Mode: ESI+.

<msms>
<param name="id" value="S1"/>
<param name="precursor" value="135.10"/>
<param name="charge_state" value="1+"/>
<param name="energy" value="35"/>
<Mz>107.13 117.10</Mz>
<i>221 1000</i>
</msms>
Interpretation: Ion formula C6H15O3+; adduct and structure open. This scan alone may not settle the call. Eluted at 1065 s.

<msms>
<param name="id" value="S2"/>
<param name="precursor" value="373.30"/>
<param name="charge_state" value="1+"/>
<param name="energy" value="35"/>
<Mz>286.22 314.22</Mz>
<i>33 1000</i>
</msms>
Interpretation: Best ion formula, uncertain: C22H37N4O+. This scan alone may not settle the call. Eluted at 1040 s.

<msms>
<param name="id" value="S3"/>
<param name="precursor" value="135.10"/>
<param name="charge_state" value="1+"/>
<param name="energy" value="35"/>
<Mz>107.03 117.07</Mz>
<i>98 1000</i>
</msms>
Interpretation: Best ion formula, uncertain: C6H15O3+. This scan alone may not settle the call. Eluted at 1062 s.

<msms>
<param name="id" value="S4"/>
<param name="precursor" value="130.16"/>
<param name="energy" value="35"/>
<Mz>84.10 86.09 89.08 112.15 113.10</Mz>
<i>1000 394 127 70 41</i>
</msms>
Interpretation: Best ion formula, uncertain: C8H20N+. Eluted at 1134 s.

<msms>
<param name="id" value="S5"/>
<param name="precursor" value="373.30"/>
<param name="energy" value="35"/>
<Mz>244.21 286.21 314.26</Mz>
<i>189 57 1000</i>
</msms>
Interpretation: Best ion formula, uncertain: C22H37N4O+. This scan alone may not settle the call. Eluted at 1058 s.

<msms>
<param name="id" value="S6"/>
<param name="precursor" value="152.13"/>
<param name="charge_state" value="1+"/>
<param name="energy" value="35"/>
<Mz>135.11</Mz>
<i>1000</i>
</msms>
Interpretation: Best ion formula, uncertain: C6H18NO3+. Another ion of the same compound would help confirm this. Eluted at 1052 s.

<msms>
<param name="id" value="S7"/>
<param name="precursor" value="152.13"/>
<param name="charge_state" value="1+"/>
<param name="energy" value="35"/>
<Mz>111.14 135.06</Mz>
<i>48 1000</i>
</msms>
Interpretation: Best ion formula, uncertain: C6H18NO3+. Another ion of the same compound would help confirm this. Eluted at 1055 s.

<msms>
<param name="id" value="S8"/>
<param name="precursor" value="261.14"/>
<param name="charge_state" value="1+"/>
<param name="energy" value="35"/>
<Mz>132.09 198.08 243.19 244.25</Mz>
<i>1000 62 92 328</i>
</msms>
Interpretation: Likely formula C11H20N2O5 ([M+H]+, ion C11H21N2O5+). This scan alone may not settle the call. Eluted at 1040 s.
Ranked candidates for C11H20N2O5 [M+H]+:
gamma-Glutamylleucine, CC(C)CC(NC(=O)CCC(N)C(=O)O)C(=O)O 0.10
none of these 0.90

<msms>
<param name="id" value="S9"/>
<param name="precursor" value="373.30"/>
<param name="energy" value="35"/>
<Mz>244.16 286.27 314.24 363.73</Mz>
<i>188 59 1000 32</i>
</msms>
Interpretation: Best ion formula, uncertain: C22H37N4O+. This scan alone may not settle the call. Eluted at 1055 s.

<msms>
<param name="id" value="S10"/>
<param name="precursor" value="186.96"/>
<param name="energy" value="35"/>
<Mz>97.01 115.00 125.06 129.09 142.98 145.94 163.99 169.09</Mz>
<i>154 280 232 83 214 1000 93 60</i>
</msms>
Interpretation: Reads as inorganic or metal-containing ion. This scan alone may not settle the call. Eluted at 1095 s.

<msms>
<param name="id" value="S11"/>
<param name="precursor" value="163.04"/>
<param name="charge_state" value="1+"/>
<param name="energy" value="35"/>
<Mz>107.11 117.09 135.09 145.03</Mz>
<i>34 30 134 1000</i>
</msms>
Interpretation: Best ion formula, uncertain: C9H7O3+. Eluted at 1091 s.

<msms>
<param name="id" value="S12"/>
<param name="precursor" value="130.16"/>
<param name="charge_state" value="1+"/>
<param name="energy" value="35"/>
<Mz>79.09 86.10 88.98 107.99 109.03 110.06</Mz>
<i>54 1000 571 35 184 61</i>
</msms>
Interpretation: Best ion formula, uncertain: C8H20N+. Eluted at 1139 s.

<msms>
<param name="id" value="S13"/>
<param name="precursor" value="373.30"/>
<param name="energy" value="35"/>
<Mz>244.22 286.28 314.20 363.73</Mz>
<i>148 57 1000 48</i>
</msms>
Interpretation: Best ion formula, uncertain: C22H37N4O+. This scan alone may not settle the call. Eluted at 1053 s.

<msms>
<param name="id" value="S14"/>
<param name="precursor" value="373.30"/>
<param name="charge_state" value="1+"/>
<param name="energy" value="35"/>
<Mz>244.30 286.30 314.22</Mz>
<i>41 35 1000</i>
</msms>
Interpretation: Best ion formula, uncertain: C22H37N4O+. This scan alone may not settle the call. Eluted at 1042 s.

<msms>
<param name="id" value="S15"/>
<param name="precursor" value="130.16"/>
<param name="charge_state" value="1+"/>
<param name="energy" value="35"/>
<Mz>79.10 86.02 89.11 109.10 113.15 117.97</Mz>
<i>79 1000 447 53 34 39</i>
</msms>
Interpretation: Best ion formula, uncertain: C8H20N+. Eluted at 1128 s.

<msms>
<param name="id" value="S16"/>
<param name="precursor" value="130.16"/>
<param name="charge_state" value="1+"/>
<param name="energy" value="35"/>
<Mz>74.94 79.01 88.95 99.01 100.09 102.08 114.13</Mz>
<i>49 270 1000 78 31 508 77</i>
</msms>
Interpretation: Best ion formula, uncertain: C8H20N+. Eluted at 1137 s.

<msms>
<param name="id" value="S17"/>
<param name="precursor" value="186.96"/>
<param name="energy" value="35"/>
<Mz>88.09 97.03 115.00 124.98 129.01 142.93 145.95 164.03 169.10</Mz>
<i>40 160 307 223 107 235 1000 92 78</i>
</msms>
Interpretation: Reads as inorganic or metal-containing ion. This scan alone may not settle the call. The spectrum may be mixed. Eluted at 1078 s.

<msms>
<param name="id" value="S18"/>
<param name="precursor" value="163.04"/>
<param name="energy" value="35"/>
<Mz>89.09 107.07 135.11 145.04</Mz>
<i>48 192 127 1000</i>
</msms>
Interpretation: Ion formula C9H7O3+; adduct and structure open. This scan alone may not settle the call. Eluted at 1077 s.

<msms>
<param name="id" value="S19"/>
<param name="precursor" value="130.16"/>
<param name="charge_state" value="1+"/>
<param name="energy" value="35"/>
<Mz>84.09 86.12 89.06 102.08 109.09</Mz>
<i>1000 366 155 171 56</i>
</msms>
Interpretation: Best ion formula, uncertain: C8H20N+. Eluted at 1130 s.

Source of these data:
Listed for the study as a whole: Physcomitrium patens, blank sample
MS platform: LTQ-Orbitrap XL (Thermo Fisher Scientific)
Sample metadata: tissue: gametophore; organism: Physcomitrium patens; strain: Gransden; treatment: control
Data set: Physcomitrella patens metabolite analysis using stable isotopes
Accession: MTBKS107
